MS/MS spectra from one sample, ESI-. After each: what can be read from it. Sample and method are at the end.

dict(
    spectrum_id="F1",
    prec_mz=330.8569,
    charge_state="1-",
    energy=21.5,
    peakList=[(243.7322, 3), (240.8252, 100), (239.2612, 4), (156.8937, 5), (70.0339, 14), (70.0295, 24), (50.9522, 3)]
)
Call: Reads as inorganic or metal-containing ion. It comes off at 9.6 min.

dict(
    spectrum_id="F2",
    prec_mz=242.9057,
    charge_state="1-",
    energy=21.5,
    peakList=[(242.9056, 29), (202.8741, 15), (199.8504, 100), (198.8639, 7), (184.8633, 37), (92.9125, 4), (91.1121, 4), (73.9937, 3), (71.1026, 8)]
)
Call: Reads as inorganic or metal-containing ion. It comes off at 9.6 min.

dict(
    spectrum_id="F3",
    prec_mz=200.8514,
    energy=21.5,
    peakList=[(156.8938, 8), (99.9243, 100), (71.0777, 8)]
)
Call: Reads as inorganic or metal-containing ion. A better scan would help confirm this. The spectrum may be mixed. It comes off at 9.6 min.

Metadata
Organism or sample type: Solanum lycopersicum
Instrument: Thermo Q Exactive Plus Orbitrap
Preparation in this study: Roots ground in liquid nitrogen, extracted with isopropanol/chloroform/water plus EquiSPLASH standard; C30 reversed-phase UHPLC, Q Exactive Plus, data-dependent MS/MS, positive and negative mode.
Sample metadata: extract: isopropanol/chloroform/methanol lipid extraction; treatment: hypoxia (48 h waterlogging); method: C30 reversed phase, negative mode; strain: Moneymaker; material: roots
Data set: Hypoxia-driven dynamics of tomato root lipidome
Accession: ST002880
